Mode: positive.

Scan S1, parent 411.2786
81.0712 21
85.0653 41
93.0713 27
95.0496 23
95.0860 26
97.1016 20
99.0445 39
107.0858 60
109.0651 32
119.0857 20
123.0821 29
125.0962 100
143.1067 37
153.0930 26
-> Fragments with one fitting formula: 143.1067 C8H15O2+, 125.0962 C8H13O+, 119.0857 C9H11+, 109.0651 C7H9O+, 107.0858 C8H11+, 99.0445 C5H7O2+, 97.1016 C7H13+, 95.0860 C7H11+, 95.0496 C6H7O+, 85.0653 C5H9O+. tR 219 s.

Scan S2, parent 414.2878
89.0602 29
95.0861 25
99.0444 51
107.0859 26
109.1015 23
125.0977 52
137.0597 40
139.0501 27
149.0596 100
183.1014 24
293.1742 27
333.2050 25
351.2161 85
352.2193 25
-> Fragments with one fitting formula: 139.0501 C6H7N2O2+, 109.1015 C8H13+, 107.0859 C8H11+, 99.0444 C5H7O2+, 95.0861 C7H11+, 89.0602 C4H9O2+. Possible markers: 89.0602 (polyethylene glycol unit). tR 220 s.

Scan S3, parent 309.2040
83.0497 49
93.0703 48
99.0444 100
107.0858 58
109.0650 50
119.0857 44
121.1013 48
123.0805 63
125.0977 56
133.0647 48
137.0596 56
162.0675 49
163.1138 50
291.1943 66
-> Losses from the precursor: H2O to 291.1943. Fragments with one fitting formula: 109.0650 C7H9O+, 107.0858 C8H11+, 99.0444 C5H7O2+, 93.0703 C7H9+, 83.0497 C5H7O+. Candidate ion formulas, none certain: C16H30NaO4+ (81% of fragment height). tR 217 s.

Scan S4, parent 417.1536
99.0445 10 C5H7O2+
107.0494 6 C7H7O+
149.0598 12 C9H9O2+
163.0753 5 C10H11O2+
167.0702 100 C9H11O3+
168.0735 11
173.0597 20 C11H9O2+
181.0495 48 C9H9O4+
182.0529 6
191.0701 29 C11H11O3+
205.0890 6
233.0807 9 C13H13O4+
330.1093 5
387.1433 9 C21H23O7+ loss of CH2O
-> Ion C22H25O8+, likely [M+H]+ of C22H24O8; structure open. tR 221 s.
Ranked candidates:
- COc1cc(C2OCC3C(c4cc(OC)c5c(c4)OCO5)OCC23)cc(OC)c1O as [M+H]+, p=7%
- COc1cc(C2OCC3C(c4cc(OC)c(O)c(OC)c4)OCC23)cc(C=O)c1O as [M+H]+, p=4%
- Ciwujiatone, COc1cc(C(=O)C2COC(c3cc(OC)c(O)c(OC)c3)C2CO)cc(OC)c1O as [M+H-H2O]+, p=4%
- 1-Acetoxypinoresinol, COc1cc(C2OCC3(OC(C)=O)C(c4ccc(O)c(OC)c4)OCC23)ccc1O as [M+H]+, p=4%
- something else, p=81%

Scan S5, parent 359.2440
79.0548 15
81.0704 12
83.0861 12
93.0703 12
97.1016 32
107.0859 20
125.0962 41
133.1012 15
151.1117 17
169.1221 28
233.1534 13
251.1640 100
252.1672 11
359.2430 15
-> Fragments with one fitting formula: 133.1012 C10H13+, 125.0962 C8H13O+, 107.0859 C8H11+, 97.1016 C7H13+, 93.0703 C7H9+, 83.0861 C6H11+, 81.0704 C6H9+, 79.0548 C6H7+. Candidate ion formulas, none certain: C20H31N4O2+ (92% of fragment height). tR 217 s.

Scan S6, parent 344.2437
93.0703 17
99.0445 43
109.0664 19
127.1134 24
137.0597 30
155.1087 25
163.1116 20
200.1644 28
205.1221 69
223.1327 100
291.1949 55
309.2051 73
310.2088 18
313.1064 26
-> Ion formula C18H34NO5+; adduct and structure open. A better scan would help confirm this. tR 221 s.

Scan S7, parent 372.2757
83.0861 61 C6H11+
93.0703 35 C7H9+
97.1027 36
99.0444 56 C5H7O2+
107.0859 33 C8H11+
111.0806 43 C7H11O+
125.0963 67 C8H13O+
189.1146 25 C12H15NO+•
205.1220 42
212.2040 30
223.1326 78
245.1422 29
291.1951 57 C18H27O3+ loss of C2H11NO2
309.2055 100 C18H29O4+ loss of C2H9NO
-> Best ion formula, uncertain: C20H38NO5+. A better scan would help confirm this. tR 219 s.

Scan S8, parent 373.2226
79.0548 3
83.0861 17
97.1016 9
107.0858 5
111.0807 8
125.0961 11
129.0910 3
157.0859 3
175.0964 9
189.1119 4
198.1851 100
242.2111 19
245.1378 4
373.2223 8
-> Best ion formula, uncertain: C19H33O7+. A better scan would help confirm this. Some main peaks are unassigned, so the spectrum may be mixed. tR 214 s.

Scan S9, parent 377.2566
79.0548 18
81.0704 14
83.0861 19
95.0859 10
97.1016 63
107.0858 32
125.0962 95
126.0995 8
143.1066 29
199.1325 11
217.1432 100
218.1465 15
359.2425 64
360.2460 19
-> Fragments with one fitting formula: 125.0962 C8H13O+, 107.0858 C8H11+, 97.1016 C7H13+, 95.0859 C7H11+, 83.0861 C6H11+, 81.0704 C6H9+, 79.0548 C6H7+. tR 218 s.

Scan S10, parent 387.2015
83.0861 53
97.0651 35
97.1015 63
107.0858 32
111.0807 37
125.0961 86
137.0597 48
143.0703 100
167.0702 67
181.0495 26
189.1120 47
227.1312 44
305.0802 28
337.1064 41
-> Candidate ion formulas, none certain: C19H31O8+ (78% of fragment height). If C19H31O8+: peaks explained: 189.1120 C9H17O4+, 181.0495 C9H9O4+, 167.0702 C9H11O3+, 143.0703 C7H11O3+, 137.0597 C8H9O2+, 125.0961 C8H13O+, 111.0807 C7H11O+, 107.0858 C8H11+, 97.1015 C7H13+, 97.0651 C6H9O+, 83.0861 C6H11+. tR 216 s.

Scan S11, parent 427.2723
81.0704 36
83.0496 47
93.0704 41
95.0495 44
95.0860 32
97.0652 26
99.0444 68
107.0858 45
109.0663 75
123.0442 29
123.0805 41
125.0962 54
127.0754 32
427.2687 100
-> Fragments with one fitting formula: 127.0754 C7H11O2+, 125.0962 C8H13O+, 123.0805 C8H11O+, 123.0442 C7H7O2+, 107.0858 C8H11+, 99.0444 C5H7O2+, 97.0652 C6H9O+, 95.0860 C7H11+, 95.0495 C6H7O+, 93.0704 C7H9+, 83.0496 C5H7O+, 81.0704 C6H9+. tR 219 s.

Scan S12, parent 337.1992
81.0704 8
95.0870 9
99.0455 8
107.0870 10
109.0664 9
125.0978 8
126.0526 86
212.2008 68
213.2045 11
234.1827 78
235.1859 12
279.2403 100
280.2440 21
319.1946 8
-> Fragments with one fitting formula: 81.0704 C6H9+. tR 219 s.

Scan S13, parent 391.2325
83.0861 64 C6H11+
97.1016 42 C7H13+
111.0807 39 C7H11O+
125.0962 56 C8H13O+
149.0233 100 C8H5O3+
175.0964 55 C8H15O4+
189.1120 36 C9H17O4+
203.1275 29 C10H19O4+
213.1119 24 C11H17O4+
217.1431 40 C11H21O4+
227.1275 24 C12H19O4+
231.1223 36 C11H19O5+
245.1379 49 C12H21O5+
373.2222 59 C19H33O7+ loss of H2O
-> Best ion formula, uncertain: C19H35O8+. tR 215 s.

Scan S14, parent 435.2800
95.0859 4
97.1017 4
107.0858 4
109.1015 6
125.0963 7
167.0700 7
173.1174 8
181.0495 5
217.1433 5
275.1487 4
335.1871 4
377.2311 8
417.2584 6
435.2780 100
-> Fragments with one fitting formula: 173.1174 C9H17O3+, 125.0963 C8H13O+, 109.1015 C8H13+, 107.0858 C8H11+, 97.1017 C7H13+, 95.0859 C7H11+. tR 216 s.

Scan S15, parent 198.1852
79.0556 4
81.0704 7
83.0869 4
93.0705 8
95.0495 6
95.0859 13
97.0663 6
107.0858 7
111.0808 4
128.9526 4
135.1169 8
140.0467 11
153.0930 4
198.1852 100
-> Ion C12H24NO+, likely [M+H]+ of C12H23NO; structure open. tR 215 s.

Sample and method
Source: Homo sapiens
Acquired on: Q Exactive
Preparation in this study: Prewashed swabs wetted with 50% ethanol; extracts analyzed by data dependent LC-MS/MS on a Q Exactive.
Material: skin and surface swab
Extract: 50% ethanol swab
Dataset: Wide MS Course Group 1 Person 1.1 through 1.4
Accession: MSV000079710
